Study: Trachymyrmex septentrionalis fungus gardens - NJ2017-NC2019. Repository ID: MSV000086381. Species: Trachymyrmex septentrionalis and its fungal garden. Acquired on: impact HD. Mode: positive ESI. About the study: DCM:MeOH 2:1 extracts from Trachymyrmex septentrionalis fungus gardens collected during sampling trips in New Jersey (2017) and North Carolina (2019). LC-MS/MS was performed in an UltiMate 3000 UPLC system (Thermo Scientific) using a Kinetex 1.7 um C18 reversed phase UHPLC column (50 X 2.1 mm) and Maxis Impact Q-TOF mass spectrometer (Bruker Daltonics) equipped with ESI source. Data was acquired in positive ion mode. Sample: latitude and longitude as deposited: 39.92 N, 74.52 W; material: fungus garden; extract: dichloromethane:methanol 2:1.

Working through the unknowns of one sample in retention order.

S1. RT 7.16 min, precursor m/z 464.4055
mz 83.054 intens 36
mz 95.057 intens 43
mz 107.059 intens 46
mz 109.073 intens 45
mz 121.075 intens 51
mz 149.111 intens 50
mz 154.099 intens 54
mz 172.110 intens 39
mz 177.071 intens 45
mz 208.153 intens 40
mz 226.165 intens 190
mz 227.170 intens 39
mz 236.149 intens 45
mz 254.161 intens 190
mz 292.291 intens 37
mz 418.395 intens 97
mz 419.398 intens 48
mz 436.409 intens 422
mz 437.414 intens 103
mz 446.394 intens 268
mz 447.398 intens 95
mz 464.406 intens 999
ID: Losses from the precursor: H2O to 446.394, CO to 436.409. No confident formula. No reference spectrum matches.

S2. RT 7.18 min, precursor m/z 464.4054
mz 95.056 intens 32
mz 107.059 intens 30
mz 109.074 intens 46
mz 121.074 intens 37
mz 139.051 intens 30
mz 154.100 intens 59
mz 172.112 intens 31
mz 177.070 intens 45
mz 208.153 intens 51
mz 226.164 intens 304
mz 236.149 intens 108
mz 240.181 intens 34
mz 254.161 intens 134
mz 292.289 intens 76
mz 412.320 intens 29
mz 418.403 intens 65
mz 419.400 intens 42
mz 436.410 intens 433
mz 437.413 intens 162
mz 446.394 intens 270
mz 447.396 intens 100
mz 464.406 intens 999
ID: Losses from the precursor: H2O to 446.394, CO to 436.410. Fragments with one fitting formula: 172.112 C12H14N+. No confident formula. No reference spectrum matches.

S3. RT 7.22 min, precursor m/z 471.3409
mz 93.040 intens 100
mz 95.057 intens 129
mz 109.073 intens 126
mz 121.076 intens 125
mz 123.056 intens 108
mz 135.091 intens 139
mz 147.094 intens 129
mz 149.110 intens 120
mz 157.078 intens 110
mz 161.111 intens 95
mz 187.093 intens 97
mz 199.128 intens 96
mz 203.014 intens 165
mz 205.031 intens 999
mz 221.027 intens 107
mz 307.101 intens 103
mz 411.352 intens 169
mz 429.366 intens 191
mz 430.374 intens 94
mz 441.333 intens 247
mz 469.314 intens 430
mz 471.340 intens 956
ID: Fragments with one fitting formula: 135.091 C8H11N2+, 121.076 C7H9N2+. No confident formula. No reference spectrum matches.

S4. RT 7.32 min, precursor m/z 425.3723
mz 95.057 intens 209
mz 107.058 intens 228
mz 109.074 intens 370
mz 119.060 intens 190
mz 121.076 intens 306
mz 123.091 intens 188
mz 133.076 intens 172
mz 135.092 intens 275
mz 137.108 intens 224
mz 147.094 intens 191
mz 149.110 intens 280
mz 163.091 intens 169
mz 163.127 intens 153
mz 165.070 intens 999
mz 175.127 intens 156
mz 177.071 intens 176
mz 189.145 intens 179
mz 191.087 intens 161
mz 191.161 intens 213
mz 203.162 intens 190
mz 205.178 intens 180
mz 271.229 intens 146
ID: Fragments with one fitting formula: 133.076 C8H9N2+, 123.091 C7H11N2+, 121.076 C7H9N2+, 119.060 C7H7N2+. No confident formula. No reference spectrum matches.

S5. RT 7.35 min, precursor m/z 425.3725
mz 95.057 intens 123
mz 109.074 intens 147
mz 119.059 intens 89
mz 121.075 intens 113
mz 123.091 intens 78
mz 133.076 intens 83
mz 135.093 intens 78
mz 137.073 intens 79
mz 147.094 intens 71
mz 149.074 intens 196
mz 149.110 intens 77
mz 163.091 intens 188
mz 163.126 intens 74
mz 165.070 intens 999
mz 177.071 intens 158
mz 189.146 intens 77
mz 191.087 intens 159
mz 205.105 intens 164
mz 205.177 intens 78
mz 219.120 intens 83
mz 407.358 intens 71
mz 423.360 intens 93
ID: Fragments with one fitting formula: 133.076 C8H9N2+. No confident formula. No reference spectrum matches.

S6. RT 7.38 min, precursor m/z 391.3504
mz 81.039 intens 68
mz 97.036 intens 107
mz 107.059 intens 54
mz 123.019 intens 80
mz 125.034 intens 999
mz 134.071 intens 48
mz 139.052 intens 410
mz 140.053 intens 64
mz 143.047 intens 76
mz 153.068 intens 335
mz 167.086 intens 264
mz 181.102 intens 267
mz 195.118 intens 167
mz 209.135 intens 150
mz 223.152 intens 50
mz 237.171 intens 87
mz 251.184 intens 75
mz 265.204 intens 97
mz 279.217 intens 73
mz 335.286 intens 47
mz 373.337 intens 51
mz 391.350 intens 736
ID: Fragments with one fitting formula: 125.034 C5H5N2O2+, 123.019 C5H3N2O2+. No confident formula. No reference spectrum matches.

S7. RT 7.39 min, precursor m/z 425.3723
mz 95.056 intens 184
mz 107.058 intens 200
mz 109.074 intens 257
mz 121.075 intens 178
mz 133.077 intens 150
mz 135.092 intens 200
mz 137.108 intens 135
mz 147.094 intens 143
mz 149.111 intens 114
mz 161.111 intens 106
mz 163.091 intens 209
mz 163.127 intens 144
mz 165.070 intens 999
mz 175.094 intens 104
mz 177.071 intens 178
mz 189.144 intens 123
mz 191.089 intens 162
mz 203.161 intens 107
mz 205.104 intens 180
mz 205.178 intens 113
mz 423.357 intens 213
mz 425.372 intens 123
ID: Fragments with one fitting formula: 135.092 C8H11N2+. No confident formula. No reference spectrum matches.

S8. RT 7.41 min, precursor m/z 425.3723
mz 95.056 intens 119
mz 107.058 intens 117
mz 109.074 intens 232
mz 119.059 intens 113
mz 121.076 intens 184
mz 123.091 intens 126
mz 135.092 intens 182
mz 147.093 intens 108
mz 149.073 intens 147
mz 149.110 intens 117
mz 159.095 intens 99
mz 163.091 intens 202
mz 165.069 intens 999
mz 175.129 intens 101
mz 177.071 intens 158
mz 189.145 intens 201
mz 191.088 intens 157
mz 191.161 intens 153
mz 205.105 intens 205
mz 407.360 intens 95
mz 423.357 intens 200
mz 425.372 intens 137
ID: Fragments with one fitting formula: 135.092 C8H11N2+, 123.091 C7H11N2+, 121.076 C7H9N2+. No confident formula. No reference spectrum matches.

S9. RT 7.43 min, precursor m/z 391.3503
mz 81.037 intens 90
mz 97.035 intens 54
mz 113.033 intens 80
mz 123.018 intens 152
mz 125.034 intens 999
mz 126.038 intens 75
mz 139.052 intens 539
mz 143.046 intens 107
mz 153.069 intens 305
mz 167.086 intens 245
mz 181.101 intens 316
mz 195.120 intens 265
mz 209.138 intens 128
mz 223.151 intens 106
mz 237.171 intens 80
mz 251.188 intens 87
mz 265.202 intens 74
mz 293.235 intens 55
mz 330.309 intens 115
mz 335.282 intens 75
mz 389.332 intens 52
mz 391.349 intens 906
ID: Fragments with one fitting formula: 167.086 C13H11+, 125.034 C5H5N2O2+. No confident formula. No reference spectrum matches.

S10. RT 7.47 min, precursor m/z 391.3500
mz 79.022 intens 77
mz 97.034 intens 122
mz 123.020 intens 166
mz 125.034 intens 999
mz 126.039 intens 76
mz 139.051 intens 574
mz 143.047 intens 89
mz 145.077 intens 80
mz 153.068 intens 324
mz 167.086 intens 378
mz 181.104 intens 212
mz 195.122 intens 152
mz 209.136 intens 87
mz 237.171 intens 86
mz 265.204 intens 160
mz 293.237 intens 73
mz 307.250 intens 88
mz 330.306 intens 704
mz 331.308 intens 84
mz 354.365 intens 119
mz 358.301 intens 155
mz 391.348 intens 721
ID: Fragments with one fitting formula: 167.086 C13H11+, 125.034 C5H5N2O2+. No confident formula. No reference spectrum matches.

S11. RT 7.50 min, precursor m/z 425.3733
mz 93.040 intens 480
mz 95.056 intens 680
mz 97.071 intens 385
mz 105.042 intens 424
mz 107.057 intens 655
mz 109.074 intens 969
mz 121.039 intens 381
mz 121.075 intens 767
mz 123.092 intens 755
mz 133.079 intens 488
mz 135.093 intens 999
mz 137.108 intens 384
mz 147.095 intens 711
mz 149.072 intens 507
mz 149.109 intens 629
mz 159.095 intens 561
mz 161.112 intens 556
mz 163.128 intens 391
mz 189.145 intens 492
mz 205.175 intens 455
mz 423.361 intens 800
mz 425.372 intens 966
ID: Fragments with one fitting formula: 137.108 C8H13N2+, 123.092 C7H11N2+. No confident formula. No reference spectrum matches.

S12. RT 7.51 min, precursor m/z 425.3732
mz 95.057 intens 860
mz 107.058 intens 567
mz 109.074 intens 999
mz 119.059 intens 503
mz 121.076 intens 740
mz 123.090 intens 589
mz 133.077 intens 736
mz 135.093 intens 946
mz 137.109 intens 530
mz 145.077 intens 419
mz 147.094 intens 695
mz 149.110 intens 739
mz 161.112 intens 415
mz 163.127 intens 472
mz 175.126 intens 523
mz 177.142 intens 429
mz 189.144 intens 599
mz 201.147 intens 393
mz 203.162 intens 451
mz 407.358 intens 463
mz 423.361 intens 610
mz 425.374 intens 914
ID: Fragments with one fitting formula: 121.076 C7H9N2+. No confident formula. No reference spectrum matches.

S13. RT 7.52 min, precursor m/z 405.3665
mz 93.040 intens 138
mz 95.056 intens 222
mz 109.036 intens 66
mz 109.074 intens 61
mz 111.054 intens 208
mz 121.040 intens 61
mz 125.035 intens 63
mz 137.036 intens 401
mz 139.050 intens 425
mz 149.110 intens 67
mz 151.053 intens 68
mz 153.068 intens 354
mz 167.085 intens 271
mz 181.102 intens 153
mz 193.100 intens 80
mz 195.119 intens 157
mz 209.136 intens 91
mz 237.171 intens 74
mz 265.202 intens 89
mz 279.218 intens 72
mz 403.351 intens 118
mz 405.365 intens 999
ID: Fragments with one fitting formula: 139.050 C6H7N2O2+, 125.035 C5H5N2O2+. No confident formula. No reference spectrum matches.

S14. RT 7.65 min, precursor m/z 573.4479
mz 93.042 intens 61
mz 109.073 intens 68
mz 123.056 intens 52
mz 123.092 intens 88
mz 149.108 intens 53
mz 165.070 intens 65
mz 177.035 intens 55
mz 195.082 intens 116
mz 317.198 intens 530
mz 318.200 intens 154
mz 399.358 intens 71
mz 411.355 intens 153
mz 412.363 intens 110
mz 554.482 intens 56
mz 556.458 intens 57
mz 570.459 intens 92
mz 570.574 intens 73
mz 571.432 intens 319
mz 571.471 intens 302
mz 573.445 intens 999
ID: Fragments with one fitting formula: 149.108 C9H13N2+, 123.056 C6H7N2O+. No confident formula. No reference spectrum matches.

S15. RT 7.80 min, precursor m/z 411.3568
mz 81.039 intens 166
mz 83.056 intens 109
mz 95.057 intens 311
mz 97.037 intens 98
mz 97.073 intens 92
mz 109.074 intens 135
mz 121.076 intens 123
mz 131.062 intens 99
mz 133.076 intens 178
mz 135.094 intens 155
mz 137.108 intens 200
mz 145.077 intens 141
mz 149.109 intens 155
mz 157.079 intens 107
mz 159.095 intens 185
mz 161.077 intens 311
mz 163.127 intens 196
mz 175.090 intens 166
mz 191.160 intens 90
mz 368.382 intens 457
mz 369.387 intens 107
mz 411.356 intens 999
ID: Fragments with one fitting formula: 133.076 C8H9N2+, 121.076 C7H9N2+. No confident formula. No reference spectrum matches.

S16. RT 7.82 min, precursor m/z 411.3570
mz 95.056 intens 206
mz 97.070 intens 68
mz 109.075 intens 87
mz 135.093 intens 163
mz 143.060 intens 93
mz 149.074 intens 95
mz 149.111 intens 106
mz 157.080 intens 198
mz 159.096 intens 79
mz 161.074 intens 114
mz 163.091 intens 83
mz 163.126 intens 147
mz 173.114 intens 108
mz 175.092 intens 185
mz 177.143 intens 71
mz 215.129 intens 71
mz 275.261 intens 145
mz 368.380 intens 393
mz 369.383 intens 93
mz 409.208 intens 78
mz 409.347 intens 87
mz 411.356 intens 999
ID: No confident formula. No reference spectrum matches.

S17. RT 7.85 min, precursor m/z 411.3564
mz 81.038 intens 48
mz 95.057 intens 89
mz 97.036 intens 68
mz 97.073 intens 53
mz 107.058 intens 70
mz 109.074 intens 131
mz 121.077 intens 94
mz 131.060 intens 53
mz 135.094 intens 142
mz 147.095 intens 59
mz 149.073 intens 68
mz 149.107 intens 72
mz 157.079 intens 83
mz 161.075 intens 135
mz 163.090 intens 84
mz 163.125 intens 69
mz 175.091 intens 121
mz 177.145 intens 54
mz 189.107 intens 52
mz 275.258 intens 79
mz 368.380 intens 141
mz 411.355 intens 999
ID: Fragments with one fitting formula: 149.107 C9H13N2+, 131.060 C8H7N2+. No confident formula. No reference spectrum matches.

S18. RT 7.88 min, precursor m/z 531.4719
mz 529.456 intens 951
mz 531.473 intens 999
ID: Candidate ion formulas, none certain: C34H63N2S+ (53% of fragment height). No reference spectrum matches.

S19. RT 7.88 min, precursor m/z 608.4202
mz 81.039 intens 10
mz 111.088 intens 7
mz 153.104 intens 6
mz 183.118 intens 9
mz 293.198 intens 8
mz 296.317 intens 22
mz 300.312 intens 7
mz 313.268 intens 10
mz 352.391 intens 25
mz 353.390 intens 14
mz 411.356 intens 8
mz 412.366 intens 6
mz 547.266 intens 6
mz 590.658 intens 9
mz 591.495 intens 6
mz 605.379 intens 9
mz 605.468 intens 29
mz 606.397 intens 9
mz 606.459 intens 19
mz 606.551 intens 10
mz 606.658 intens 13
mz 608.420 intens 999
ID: Tentative composition C36H60NNaO3P+. Another ion of the same compound would help confirm this.

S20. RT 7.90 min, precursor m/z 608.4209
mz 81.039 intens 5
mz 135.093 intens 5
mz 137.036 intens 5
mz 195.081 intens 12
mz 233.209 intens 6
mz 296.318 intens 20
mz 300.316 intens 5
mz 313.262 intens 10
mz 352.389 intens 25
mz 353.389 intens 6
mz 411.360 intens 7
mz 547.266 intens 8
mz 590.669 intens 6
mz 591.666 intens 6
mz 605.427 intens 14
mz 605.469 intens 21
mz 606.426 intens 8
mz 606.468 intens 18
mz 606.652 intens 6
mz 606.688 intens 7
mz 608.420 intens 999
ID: Tentative composition C36H60NNaO3P+. Another ion of the same compound would help confirm this.

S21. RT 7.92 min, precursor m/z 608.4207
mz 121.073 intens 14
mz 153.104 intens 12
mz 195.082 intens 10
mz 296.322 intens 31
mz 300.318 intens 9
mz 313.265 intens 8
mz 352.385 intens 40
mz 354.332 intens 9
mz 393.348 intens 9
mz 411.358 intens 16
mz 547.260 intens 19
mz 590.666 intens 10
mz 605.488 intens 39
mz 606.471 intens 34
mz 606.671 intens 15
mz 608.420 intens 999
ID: Tentative composition C36H60NNaO3P+. Another ion of the same compound would help confirm this.

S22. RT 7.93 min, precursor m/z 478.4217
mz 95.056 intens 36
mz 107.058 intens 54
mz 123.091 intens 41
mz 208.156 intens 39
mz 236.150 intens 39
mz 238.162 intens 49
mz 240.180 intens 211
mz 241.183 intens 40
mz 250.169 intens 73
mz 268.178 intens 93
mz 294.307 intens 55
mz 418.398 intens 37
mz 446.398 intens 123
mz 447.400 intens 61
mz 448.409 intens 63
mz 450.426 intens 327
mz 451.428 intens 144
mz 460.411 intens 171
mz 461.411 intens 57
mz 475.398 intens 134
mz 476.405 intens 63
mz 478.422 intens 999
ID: Losses from the precursor: H2O to 460.411, CO to 450.426, CH2O to 448.409. No confident formula. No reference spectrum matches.
